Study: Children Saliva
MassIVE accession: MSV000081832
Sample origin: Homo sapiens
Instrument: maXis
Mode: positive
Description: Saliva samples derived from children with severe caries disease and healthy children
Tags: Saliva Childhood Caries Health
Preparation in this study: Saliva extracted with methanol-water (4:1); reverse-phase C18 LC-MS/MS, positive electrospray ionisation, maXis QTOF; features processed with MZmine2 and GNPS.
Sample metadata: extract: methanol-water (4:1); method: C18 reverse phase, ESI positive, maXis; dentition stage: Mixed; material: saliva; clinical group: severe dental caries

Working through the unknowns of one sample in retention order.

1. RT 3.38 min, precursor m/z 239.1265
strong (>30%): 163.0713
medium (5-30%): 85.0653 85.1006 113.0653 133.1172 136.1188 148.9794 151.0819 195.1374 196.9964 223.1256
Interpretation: Ion formula probably C11H20NaO4+. A better scan would help confirm this. Much of the strong signal is not assigned to this ion.

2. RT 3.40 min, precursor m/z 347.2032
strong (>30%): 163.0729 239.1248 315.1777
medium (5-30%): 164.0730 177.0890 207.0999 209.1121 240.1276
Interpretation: [M+H]+ of C13H26N6O5; best candidate, uncertain: COCNc1nc(N(COC)COC)nc(N(COC)COC)n1.
Peak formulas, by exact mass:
  m/z 315.1777 C12H23N6O4+ loss of CH4O
  m/z 239.1248 C11H17N3O3+•
  m/z 209.1121 C7H17N2O5+
  m/z 177.0890 C7H9N6+
  m/z 163.0729 C6H7N6+
Chance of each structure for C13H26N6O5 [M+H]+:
  COCNc1nc(N(COC)COC)nc(N(COC)COC)n1 67%
  not listed 33%

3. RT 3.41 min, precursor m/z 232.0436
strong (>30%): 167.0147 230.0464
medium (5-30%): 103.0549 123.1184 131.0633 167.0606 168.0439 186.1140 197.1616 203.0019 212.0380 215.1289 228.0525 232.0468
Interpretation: Composition C9H11FNO3S+; not identified further. A better scan would help confirm this. Much of the strong signal is not assigned to this ion.

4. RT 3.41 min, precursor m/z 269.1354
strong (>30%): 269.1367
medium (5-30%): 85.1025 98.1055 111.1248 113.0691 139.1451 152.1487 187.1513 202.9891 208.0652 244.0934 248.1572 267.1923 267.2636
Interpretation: Ion formula probably C10H17N6O3+. Possibly formed in the source.

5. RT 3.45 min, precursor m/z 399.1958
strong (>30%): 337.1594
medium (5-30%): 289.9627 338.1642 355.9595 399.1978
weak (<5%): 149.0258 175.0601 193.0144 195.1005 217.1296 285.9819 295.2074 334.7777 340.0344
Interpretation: Likely COCN(CO)c1nc(N(COC)COC)nc(N(COC)COC)n1 (C14H28N6O6, [M+Na]+). Likely class: Organonitrogen compounds. Another ion of the same compound would help confirm this.
Peak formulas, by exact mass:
  m/z 399.1978 precursor
  m/z 295.2074 C10H27N6O4+

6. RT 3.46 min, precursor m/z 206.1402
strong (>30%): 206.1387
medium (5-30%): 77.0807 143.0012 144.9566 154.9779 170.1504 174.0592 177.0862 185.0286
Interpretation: Composition C9H20NO4+; not identified further. A better scan would help confirm this.

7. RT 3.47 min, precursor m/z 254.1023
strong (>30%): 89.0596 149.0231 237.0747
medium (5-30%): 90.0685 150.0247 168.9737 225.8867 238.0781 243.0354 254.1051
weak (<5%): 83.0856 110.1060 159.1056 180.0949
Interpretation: Ion formula probably C12H16NO5+. A better scan would help confirm this.
Peak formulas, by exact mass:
  m/z 254.1051 precursor
  m/z 237.0747 C12H13O5+ loss of NH3
  m/z 149.0231 C8H5O3+
  m/z 89.0596 C4H9O2+
  m/z 83.0856 C6H11+

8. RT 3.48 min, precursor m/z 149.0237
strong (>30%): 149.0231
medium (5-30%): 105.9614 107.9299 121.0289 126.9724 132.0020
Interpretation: Ion formula probably C8H5O3+.

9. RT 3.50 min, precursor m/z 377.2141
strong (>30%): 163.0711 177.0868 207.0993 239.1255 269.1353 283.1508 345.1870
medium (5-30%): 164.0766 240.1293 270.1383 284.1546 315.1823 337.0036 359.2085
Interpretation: Likely COCN(CO)c1nc(N(COC)COC)nc(N(COC)COC)n1 (C14H28N6O6, [M+H]+). Likely class: Organonitrogen compounds.
Peak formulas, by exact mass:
  m/z 345.1870 C13H25N6O5+ loss of CH4O
  m/z 283.1508 C11H19N6O3+ loss of C3H10O3
  m/z 269.1353 C12H19N3O4+•
  m/z 239.1255 C11H17N3O3+•
  m/z 207.0993 C8H11N6O+
  m/z 177.0868 C6H13N2O4+
  m/z 163.0711 C5H11N2O4+
Chance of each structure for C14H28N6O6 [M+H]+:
  COCN(CO)c1nc(N(COC)COC)nc(N(COC)COC)n1 90%
  not listed 10%

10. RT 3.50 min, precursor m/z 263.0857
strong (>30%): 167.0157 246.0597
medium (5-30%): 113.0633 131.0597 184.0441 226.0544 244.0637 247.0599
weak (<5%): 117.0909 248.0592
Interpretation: Likely 4-(2-acetamidoethyl)benzenesulfonyl fluoride, CC(=O)NCCc1ccc(S(=O)(=O)F)cc1 (C10H12FNO3S, [M+NH4]+). Likely class: Benzene and substituted derivatives.
Peak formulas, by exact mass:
  m/z 246.0597 C10H13FNO3S+ loss of NH3
  m/z 184.0441 C5H11FNO3S+ loss of C5H5N
  m/z 167.0157 C8H7O2S+ loss of C2H9FN2O
  m/z 131.0597 C8H7N2+
  m/z 117.0909 C6H13O2+
Chance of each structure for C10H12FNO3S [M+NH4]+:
  4-(2-acetamidoethyl)benzenesulfonyl fluoride, CC(=O)NCCc1ccc(S(=O)(=O)F)cc1 73%
  not listed 27%

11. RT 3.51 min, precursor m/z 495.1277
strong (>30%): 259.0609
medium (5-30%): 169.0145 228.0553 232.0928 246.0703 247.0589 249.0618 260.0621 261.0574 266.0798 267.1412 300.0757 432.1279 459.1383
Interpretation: Ion formula probably C24H24NaO10+. A better scan would help confirm this.
Peak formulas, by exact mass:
  m/z 261.0574 C8H14NaO8+
  m/z 259.0609 C14H11O5+
  m/z 249.0618 C9H13O8+

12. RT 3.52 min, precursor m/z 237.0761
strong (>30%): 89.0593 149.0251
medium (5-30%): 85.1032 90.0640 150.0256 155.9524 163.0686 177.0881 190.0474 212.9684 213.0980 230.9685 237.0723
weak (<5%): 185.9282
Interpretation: Composition C12H13O5+; not identified further. A better scan would help confirm this. Much of the strong signal is not assigned to this ion.

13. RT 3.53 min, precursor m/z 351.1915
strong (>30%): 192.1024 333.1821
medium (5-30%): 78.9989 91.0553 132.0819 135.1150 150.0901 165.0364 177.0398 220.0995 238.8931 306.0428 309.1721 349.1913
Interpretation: Ion C18H27N2O5+, likely [M+H]+ of C18H26N2O5; structure open.

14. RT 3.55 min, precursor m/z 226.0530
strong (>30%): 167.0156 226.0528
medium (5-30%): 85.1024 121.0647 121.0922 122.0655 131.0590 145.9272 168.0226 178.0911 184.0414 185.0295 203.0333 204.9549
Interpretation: Ion formula probably C10H12NO3S+. A better scan would help confirm this.

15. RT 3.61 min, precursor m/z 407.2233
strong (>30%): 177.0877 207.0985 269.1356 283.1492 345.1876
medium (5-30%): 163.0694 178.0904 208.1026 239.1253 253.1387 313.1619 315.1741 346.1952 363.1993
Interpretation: Ion formula probably C15H31N6O7+.
Peak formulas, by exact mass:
  m/z 363.1993 C13H27N6O6+ loss of C2H4O
  m/z 345.1876 C13H25N6O5+ loss of C2H6O2
  m/z 313.1619 C12H21N6O4+ loss of C3H10O3
  m/z 283.1492 C10H23N2O7+
  m/z 269.1356 C9H21N2O7+
  m/z 253.1387 C9H21N2O6+
  m/z 239.1253 C11H17N3O3+•
Chance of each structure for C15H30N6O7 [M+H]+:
  COCOCN(COC)c1nc(N(CO)COC)nc(N(COC)COC)n1 26%
  not listed 74%

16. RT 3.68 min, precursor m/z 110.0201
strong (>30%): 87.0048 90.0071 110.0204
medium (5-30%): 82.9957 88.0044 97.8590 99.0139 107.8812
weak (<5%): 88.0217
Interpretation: Probably not a sample metabolite as such: magnesium adduct ion, MgC2H7O2Na+. A better scan would help confirm this.

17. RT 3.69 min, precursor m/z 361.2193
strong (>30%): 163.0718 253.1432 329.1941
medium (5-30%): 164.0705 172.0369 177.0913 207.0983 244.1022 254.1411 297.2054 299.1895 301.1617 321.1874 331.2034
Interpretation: Ion C14H29N6O5+, likely [M+H]+ of C14H28N6O5; structure open. A better scan would help confirm this.
Peak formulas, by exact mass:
  m/z 329.1941 C13H25N6O4+ loss of CH4O
  m/z 321.1874 C11H25N6O5+ loss of C3H4
  m/z 301.1617 C11H21N6O4+ loss of C3H8O
  m/z 253.1432 C12H19N3O3+•
  m/z 244.1022 C8H14N5O4+
  m/z 207.0983 C7H15N2O5+
  m/z 164.0705 C9H10NO2+
Chance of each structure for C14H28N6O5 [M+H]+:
  CCN(COC)c1nc(N(CO)COC)nc(N(COC)COC)n1 7%
  COCN(COC)c1nc(N(C)CCO)nc(N(COC)COC)n1 3%
  COCN(C)c1nc(N(CCO)COC)nc(N(COC)COC)n1 3%
  COCN(C)c1nc(N(CCO)COC)nc(N(CCO)COC)n1 3%
  not listed 84%

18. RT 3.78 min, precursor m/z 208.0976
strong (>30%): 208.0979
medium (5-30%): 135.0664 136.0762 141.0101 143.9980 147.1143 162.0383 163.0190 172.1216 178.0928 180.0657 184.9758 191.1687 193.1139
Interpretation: Ion formula probably C11H14NO3+.

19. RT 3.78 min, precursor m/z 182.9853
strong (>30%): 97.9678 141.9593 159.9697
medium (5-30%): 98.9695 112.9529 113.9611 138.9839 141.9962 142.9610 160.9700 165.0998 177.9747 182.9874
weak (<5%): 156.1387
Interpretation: Likely inorganic or metal-containing ion.

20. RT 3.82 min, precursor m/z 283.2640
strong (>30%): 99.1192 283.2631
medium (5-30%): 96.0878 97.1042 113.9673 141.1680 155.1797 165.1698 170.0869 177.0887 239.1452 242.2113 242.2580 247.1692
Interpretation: Ion formula probably C18H35O2+. Much of the strong signal is not assigned to this ion.

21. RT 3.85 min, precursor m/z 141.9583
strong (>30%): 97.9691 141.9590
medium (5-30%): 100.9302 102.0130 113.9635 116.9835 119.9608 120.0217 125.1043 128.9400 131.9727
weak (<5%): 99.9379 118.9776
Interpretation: Likely inorganic or metal-containing ion.

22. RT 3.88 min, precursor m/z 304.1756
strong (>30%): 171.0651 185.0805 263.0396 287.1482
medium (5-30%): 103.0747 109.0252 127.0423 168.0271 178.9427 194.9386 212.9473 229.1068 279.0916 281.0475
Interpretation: Ion formula probably C14H26NO6+.

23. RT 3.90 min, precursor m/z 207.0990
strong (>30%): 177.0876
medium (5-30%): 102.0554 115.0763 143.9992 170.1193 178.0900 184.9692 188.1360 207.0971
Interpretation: Precursor loses CH2O to 177.0876. By mass alone: 115.0763 C6H11O2+, 102.0554 C4H8NO2+. Formula: undetermined. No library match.

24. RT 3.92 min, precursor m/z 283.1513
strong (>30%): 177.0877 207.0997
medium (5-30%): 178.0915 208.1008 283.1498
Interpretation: Ion formula probably C11H19N6O3+. Possibly formed in the source.
Peak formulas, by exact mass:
  m/z 283.1498 precursor
  m/z 207.0997 C8H11N6O+ loss of C3H8O2
  m/z 177.0877 C7H9N6+

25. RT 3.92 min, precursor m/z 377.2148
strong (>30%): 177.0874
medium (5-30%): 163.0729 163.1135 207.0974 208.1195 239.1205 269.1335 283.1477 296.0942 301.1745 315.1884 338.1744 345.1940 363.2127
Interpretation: Likely COCN(CO)c1nc(N(COC)COC)nc(N(COC)COC)n1 (C14H28N6O6, [M+H]+).
Peak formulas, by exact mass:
  m/z 163.0729 C6H7N6+
Chance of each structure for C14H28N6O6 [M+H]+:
  COCN(CO)c1nc(N(COC)COC)nc(N(COC)COC)n1 83%
  not listed 17%

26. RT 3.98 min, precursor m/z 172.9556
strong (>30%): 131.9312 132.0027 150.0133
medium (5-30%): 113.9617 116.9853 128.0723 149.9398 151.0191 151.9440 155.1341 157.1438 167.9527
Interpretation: Likely inorganic or metal-containing ion.

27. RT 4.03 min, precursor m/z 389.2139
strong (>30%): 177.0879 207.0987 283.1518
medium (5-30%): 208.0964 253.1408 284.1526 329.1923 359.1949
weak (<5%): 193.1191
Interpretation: Ion C15H29N6O6+, likely [M+H]+ of C15H28N6O6; structure open.
Peak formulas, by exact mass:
  m/z 329.1923 C13H25N6O4+ loss of C2H4O2
  m/z 283.1518 C11H19N6O3+
  m/z 208.0964 C11H14NO3+
Chance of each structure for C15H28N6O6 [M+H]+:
  COCN(COC)c1nc(N(COC)COC)nc(N2COC(C)OC2)n1 10%
  COCN(COC)c1nc(N(COC)COC)nc(N(COC)C(C)=O)n1 (in silico) 3%
  not listed 87%

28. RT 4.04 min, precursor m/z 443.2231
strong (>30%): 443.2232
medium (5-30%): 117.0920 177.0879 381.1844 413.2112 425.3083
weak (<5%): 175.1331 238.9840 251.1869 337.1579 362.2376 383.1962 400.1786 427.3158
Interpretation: Composition C16H32N6NaO7+; not identified further. Likely class: Organonitrogen compounds. A better scan would help confirm this.
Peak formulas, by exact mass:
  m/z 443.2232 precursor
  m/z 413.2112 C15H30N6NaO6+ loss of CH2O
  m/z 400.1786 C14H27N5NaO7+ loss of C2H5N
  m/z 381.1844 C14H26N6NaO5+ loss of C2H6O2
  m/z 362.2376 C15H32N5O5+ loss of CNNaO2
  m/z 337.1579 C12H22N6NaO4+
  m/z 175.1331 C9H19O3+
  m/z 117.0920 C6H13O2+

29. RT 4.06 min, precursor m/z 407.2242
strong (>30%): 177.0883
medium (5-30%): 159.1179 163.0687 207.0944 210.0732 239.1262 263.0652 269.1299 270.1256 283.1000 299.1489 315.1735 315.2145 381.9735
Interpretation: Ion C15H31N6O7+, likely [M+H]+ of C15H30N6O7; structure open. A better scan would help confirm this.
Peak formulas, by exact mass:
  m/z 315.2145 C13H27N6O3+ loss of C2H4O4
  m/z 299.1489 C13H21N3O5+•
  m/z 283.1000 C6H15N6O7+
  m/z 177.0883 C7H9N6+
Chance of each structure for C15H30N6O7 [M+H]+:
  COCOCN(COC)c1nc(N(CO)COC)nc(N(COC)COC)n1 31%
  not listed 69%
